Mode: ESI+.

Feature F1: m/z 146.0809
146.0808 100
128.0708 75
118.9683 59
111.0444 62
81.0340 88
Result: Neutral losses: H2O to 128.0708, H2O + NH3 to 111.0444. C6H12NO3+; most likely C6H11NO3 as [M+H]+. No structure assigned. Elutes at 3.5 min. Collision energy 30.
Ranked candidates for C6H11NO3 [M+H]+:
  0.10 6-aminocyclohex-4-ene-1,2,3-triol, NC1C=CC(O)C(O)C1O
  0.06 adipamic acid, NC(=O)CCCCC(=O)O
  0.06 3-amino-5-(hydroxymethyl)cyclopentene-1,2-diol, NC1CC(CO)C(O)=C1O
  0.78 other

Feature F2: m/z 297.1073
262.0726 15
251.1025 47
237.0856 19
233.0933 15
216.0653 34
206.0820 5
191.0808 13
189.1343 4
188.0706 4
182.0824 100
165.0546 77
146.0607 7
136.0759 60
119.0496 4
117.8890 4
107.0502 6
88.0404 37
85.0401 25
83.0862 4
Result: Neutral losses: H2O + NH3 to 262.0726, CH2O2 to 251.1025, CH2O2 + H2O to 233.0933. [M+H]+ of C13H16N2O6; probably Aspartyltyrosine, NC(CC(=O)O)C(=O)NC(Cc1ccc(O)cc1)C(=O)O or a near isomer. Likely class: Carboxylic acids and derivatives. Elutes at 3.5 min. Collision energy 30.
Ranked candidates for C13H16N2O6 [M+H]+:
  0.71 Aspartyltyrosine, NC(CC(=O)O)C(=O)NC(Cc1ccc(O)cc1)C(=O)O
  0.04 NC(CC(=O)NC(Cc1ccc(O)cc1)C(=O)O)C(=O)O
  0.25 other

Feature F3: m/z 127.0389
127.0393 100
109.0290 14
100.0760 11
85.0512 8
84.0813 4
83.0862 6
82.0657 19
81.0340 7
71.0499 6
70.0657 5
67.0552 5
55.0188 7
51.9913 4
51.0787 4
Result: Neutral losses: H2O to 109.0290, CH2O2 to 81.0340. Small ions: 109.0290 C6H5O2+, 81.0340 C5H5O+, 71.0499 C4H7O+. Elutes at 3.5 min. Collision energy 30.

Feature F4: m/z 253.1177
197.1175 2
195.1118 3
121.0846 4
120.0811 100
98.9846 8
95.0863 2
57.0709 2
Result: [M+H]+ of C12H16N2O4; a weak lead is H-Phe-Ser-OH, NC(Cc1ccccc1)C(=O)NC(CO)C(=O)O or something close to it. Likely class: Carboxylic acids and derivatives. Elutes at 3.5 min. Collision energy 30.
Ranked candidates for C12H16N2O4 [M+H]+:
  0.61 H-Phe-Ser-OH, NC(Cc1ccccc1)C(=O)NC(CO)C(=O)O
  0.39 other

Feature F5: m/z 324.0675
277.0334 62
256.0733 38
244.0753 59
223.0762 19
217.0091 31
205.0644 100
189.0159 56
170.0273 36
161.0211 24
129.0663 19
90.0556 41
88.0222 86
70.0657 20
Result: Small ions: 90.0556 C3H8NO2+, 70.0657 C4H8N+. Elutes at 3.5 min. Collision energy 30.

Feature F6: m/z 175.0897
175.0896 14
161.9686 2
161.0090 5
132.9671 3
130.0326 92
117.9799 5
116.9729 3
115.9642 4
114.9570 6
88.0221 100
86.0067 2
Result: Neutral losses: C2H7N to 130.0326. C7H15N2OS+; most likely C7H14N2OS as [M+H]+. No structure assigned. Elutes at 3.5 min. Collision energy 30.
Ranked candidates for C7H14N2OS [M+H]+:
  0.37 N,N-dimethylmorpholine-4-carbothioamide, CN(C)C(=S)N1CCOCC1
  0.63 other

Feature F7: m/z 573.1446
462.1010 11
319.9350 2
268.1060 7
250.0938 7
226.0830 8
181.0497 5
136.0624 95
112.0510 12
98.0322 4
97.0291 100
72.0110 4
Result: [M+H]+ of C19H25N8O11P; a weak lead is Nc1ccn(C2OC(CO)C(O)C2OP(=O)(O)OCC2OC(n3cnc4c(N)ncnc43)C(O)C2O)c(=O)n1 or something close to it. Elutes at 3.5 min. Collision energy 30.
Ranked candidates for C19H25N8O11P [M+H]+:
  0.30 Nc1ccn(C2OC(COP(=O)(O)OC3C(CO)OC(n4cnc5c(N)ncnc54)C3O)C(O)C2O)c(=O)n1
  0.14 Nc1ccn(C2OC(CO)C(O)C2OP(=O)(O)OCC2OC(n3cnc4c(N)ncnc43)C(O)C2O)c(=O)n1
  0.12 CpA, Nc1ccn(C2OC(CO)C(OP(=O)(O)OCC3OC(n4cnc5c(N)ncnc54)C(O)C3O)C2O)c(=O)n1
  0.07 Nc1ccn(C2OC(COP(=O)(O)OC3C(O)C(CO)OC3n3cnc4c(N)ncnc43)C(O)C2O)c(=O)n1
  0.37 other

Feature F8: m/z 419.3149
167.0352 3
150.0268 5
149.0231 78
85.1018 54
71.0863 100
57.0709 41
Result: Small ions: 85.1018 C6H13+, 71.0863 C5H11+. Elutes at 3.5 min. Collision energy 30.

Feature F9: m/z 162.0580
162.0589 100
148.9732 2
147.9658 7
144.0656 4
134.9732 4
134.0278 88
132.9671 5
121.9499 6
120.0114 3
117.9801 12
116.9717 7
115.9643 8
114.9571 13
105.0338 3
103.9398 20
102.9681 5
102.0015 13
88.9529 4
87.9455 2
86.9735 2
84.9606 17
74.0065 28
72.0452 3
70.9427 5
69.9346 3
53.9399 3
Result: Neutral losses: C2H4 to 134.0278. C6H12NO2S+; most likely C6H13NO3S as [M+H-H2O]+. No structure assigned. This ion alone may not settle the call. Elutes at 3.5 min. Collision energy 30.

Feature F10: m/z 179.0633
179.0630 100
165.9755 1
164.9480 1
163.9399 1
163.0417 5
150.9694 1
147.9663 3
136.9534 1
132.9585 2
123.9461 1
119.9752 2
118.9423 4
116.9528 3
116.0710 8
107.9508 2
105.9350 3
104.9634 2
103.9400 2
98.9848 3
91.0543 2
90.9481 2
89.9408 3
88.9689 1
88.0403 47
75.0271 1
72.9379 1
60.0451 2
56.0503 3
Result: Likely inorganic or metal-containing ion. This scan alone may not settle the call. Elutes at 3.5 min. Collision energy 30.

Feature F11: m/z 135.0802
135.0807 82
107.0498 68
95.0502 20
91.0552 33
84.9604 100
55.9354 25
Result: Neutral losses: C2H4 to 107.0498. Composition C9H11O+; not identified further. Elutes at 3.5 min. Collision energy 30.

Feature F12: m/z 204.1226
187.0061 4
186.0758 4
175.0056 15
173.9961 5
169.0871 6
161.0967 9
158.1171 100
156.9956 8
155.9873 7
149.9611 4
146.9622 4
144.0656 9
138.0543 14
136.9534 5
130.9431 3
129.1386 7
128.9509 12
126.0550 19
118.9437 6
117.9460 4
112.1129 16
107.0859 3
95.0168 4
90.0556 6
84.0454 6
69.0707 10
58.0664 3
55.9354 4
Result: Neutral losses: CH2O2 to 158.1171. Composition C9H18NO4+; not identified further. Elutes at 3.5 min. Collision energy 30.

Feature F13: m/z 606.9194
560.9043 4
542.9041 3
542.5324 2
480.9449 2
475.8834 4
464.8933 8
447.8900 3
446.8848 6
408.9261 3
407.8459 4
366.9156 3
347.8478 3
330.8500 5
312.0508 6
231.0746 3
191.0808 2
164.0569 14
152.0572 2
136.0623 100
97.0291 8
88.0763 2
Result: Small ions: 136.0623 C5H6N5+, 97.0291 C5H5O2+. Elutes at 3.6 min. Collision energy 30.

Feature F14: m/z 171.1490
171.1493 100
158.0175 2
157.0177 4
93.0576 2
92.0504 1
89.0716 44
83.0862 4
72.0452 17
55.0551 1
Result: [M+H]+ of C9H18N2O; best candidate, uncertain: 3-Cyclohexyl-1,1-dimethylurea, CN(C)C(=O)NC1CCCCC1. Elutes at 3.6 min. Collision energy 30.
Ranked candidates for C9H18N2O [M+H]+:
  0.65 3-Cyclohexyl-1,1-dimethylurea, CN(C)C(=O)NC1CCCCC1
  0.35 other

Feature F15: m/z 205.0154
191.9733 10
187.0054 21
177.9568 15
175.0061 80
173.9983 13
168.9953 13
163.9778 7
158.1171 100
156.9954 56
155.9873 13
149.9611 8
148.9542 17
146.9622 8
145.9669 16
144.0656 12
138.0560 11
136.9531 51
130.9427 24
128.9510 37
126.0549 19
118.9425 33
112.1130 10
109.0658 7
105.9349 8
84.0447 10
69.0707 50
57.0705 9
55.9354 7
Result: Reads as iron adduct ion (FeC6H13O4+). Elutes at 3.6 min. Collision energy 30.

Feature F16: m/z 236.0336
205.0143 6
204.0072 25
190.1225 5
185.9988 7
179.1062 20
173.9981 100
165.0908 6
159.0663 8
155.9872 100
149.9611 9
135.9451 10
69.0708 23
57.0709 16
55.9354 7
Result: Reads as iron adduct ion (FeC8H15NO2Na+). Elutes at 3.6 min. Collision energy 30.

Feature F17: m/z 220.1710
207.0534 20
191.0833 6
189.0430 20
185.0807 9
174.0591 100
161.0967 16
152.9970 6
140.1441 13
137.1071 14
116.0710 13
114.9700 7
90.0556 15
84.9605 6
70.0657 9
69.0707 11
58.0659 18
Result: Small ions: 140.1441 C9H18N+, 70.0657 C4H8N+, 69.0707 C5H9+, 58.0659 C3H8N+. Elutes at 3.6 min. Collision energy 30.

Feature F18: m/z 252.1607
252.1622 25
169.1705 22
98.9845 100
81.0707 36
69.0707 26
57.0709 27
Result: Small ions: 81.0707 C6H9+, 69.0707 C5H9+. Elutes at 3.6 min. Collision energy 30.

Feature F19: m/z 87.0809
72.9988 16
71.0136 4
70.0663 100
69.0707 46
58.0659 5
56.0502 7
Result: Neutral losses: H2O to 69.0707. Small ions: 69.0707 C5H9+, 58.0659 C3H8N+, 56.0502 C3H6N+. Elutes at 3.6 min. Collision energy 30.

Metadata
Sample origin: Homo sapiens
Acquired on: Agilent 6545 QTOF
Preparation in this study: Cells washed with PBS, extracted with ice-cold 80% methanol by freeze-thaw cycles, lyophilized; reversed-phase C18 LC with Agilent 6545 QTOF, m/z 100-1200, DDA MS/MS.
Run details: extract: 80% methanol; material: breast cancer cells; genotype: KDM2B knockdown (shKDM2B); strain: MDA-MB-231; chromatography: Reversed phase; Agilent InfityLab Poroshell 120 SB-C18 (100 x 2.1mm, 2.7um)
Study: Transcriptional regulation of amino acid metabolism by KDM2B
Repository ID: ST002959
